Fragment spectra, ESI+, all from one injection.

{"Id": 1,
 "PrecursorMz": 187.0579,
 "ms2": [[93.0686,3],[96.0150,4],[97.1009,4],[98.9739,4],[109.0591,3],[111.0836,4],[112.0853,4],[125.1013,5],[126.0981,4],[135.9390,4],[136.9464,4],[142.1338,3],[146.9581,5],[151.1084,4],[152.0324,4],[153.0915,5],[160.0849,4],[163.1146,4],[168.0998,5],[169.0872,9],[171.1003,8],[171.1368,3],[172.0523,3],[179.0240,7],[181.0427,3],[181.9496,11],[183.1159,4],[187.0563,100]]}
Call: Best ion formula, uncertain: C6H12NaO5+. This ion alone may not settle the call. Elutes at 0.7 min.

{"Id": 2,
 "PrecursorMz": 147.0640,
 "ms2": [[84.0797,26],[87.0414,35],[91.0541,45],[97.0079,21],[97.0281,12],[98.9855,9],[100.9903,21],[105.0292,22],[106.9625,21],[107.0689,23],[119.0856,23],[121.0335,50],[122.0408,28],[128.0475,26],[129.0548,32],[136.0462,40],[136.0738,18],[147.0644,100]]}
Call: By mass alone: 129.0548 C6H9O3+. No confident formula. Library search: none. Elutes at 1.0 min.

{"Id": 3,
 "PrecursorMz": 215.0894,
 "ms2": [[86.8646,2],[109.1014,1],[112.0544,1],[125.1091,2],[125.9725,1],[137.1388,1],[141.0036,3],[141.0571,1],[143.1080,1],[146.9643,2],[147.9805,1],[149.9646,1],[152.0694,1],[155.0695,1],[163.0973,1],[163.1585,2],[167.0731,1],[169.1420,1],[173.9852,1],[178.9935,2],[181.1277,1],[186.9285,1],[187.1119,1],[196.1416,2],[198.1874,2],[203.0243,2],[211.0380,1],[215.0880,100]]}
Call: By mass alone: 163.0973 C8H11N4+. No confident formula. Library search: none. Elutes at 0.6 min.

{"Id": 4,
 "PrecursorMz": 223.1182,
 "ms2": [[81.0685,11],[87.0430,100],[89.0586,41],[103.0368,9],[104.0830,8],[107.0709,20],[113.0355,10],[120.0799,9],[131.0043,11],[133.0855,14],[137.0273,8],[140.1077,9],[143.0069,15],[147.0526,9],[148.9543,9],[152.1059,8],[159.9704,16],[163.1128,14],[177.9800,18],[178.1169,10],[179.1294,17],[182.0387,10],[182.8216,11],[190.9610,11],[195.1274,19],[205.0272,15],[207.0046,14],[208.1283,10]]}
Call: Neutral losses: CO2 to 179.1294. By mass alone: 133.0855 C6H13O3+. No confident formula. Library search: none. Elutes at 0.9 min.

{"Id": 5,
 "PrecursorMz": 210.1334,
 "ms2": [[87.0423,35],[89.0588,21,"C4H9O2+"],[95.0500,6,"C6H7O+"],[105.0316,6],[107.0693,26,"C4H11O3+"],[131.0310,7],[131.0710,5,"C6H11O3+"],[133.0675,5],[133.0854,11,"C6H13O3+"],[135.1202,8],[149.0237,9],[153.0919,6],[165.0560,5],[167.0242,7],[170.0834,6],[175.0956,100,"C8H15O4+"],[176.0996,16],[177.1135,6],[178.0598,7],[186.9856,8],[192.1078,9],[192.9832,6],[193.0875,8],[193.1410,5],[195.1210,13],[202.1375,9],[205.0248,5],[206.9925,6]]}
Call: Best ion formula, uncertain: C8H20NO5+. Confidence 0.52. Elutes at 1.3 min.

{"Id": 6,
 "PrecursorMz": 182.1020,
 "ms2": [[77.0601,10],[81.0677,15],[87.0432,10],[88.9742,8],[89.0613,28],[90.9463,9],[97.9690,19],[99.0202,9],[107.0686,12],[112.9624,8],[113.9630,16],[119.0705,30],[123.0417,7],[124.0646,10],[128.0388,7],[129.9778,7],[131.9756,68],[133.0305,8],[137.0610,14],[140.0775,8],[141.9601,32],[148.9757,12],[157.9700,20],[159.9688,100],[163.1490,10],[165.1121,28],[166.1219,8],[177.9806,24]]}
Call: Best ion formula, uncertain: C6H16NO5+. A better scan would help confirm this. Some main peaks are unassigned, so the spectrum may be mixed. Elutes at 0.8 min.

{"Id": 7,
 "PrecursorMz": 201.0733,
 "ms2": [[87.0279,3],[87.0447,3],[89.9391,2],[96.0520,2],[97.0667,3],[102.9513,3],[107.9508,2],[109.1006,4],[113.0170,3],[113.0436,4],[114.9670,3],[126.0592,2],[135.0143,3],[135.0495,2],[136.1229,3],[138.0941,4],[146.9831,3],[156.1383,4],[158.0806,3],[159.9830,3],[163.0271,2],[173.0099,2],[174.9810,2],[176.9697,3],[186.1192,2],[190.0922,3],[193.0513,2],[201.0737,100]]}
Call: Reads as inorganic or metal-containing ion. A better scan would help confirm this. Confidence 0.78. Elutes at 0.7 min.

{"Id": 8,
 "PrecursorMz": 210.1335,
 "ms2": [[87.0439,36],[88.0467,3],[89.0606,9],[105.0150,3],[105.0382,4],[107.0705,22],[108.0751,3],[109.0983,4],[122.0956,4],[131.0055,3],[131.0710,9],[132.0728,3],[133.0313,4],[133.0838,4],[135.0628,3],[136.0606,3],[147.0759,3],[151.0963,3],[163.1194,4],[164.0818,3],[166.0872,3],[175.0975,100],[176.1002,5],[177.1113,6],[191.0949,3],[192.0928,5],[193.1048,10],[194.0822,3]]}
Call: Best ion formula, uncertain: C8H20NO5+. This spectrum alone may not be enough to confirm it. Elutes at 0.7 min.

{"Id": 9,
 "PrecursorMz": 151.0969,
 "ms2": [[83.0461,7],[87.0450,6,"C4H7O2+"],[88.0491,4],[89.0588,100,"C4H9O2+"],[90.0636,27],[95.0870,5],[98.9742,4],[105.0681,8],[107.0699,17,"C4H11O3+"],[109.0318,6],[122.0608,6],[126.0345,8],[129.0201,8],[129.0406,5],[130.0641,7],[133.0867,20,"C6H13O3+"],[135.0253,3],[135.0989,7],[137.9580,4],[146.0286,12],[151.0970,69,"C6H15O4+ (precursor)"]]}
Call: Ion C6H15O4+, likely [M+H]+ of C6H14O4; structure open. Confidence 0.70. Elutes at 1.2 min.
Possible structures for C6H14O4 [M+H]+ (probability): 0.32 Triethylene glycol, OCCOCCOCCO; 0.68 something else

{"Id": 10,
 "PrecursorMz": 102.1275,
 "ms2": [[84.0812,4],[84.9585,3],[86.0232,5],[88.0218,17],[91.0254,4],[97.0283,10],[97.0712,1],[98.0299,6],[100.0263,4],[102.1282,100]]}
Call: Best ion formula, uncertain: C6H16N+. Elutes at 1.0 min.

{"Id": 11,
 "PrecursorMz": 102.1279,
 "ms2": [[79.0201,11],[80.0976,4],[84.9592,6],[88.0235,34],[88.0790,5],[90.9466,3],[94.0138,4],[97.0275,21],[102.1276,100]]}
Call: Best ion formula, uncertain: C6H16N+. Elutes at 1.6 min.

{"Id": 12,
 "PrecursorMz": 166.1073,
 "ms2": [[79.0556,7],[84.9592,9],[85.0502,5],[87.0437,85,"C4H7O2+"],[88.0443,10],[89.0589,39,"C4H9O2+"],[103.0750,22,"C5H11O2+"],[109.0655,4],[119.0067,6],[120.0810,14],[121.1045,5],[121.9679,5],[122.0427,7],[123.0217,7],[126.0144,5],[131.0691,81],[132.0762,8],[137.0946,6],[139.1104,5],[148.0938,5],[149.0812,100,"C6H13O4+"],[151.0963,27],[152.0385,5],[152.0734,5],[154.9684,5],[162.0093,6],[163.0347,5],[166.1051,13]]}
Call: Best ion formula, uncertain: C6H16NO4+. This spectrum alone may not be enough to confirm it. Confidence 0.84. Elutes at 0.6 min.
Possible structures for C6H12O4 [M+NH4]+ (probability): 0.29 2-[2-(2-hydroxyethoxy)ethoxy]acetaldehyde, O=CCOCCOCCO; 0.04 C=C(OCCO)OCCO (in silico); 0.67 something else

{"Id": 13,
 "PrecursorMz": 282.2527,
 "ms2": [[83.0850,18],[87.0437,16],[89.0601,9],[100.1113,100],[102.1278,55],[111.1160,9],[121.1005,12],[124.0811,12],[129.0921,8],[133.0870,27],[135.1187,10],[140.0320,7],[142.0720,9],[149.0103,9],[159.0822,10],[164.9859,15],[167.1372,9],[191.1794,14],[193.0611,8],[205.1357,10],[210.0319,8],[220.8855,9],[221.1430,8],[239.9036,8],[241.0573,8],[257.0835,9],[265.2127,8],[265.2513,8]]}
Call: By mass alone: 102.1278 C6H16N+, 83.0850 C6H11+. No confident formula. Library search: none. Elutes at 1.4 min.

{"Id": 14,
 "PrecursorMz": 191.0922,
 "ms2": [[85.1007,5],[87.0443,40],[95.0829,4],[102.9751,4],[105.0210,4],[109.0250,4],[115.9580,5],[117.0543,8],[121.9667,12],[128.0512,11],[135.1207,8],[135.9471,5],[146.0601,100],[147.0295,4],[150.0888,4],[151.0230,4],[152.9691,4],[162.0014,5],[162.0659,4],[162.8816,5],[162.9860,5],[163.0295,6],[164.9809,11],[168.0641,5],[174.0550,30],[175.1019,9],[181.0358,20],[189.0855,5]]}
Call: By mass alone: 117.0543 C5H9O3+, 87.0443 C4H7O2+. No confident formula. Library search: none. Elutes at 0.9 min.

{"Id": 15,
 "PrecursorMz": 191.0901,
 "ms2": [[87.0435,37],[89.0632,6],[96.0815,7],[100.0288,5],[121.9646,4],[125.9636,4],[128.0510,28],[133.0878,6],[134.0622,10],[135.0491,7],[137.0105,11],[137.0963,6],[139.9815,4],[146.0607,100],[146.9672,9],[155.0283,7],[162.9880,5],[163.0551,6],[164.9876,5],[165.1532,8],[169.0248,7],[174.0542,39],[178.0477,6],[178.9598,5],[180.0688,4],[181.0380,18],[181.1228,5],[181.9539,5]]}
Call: By mass alone: 137.0963 C9H13O+. No confident formula. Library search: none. Elutes at 1.0 min.

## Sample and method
Sample origin: Homo sapiens
Acquired on: maXis
Extract: 90% ethanol
Material: feces (swab extract)
Project: AMG 500 09202016
Keywords: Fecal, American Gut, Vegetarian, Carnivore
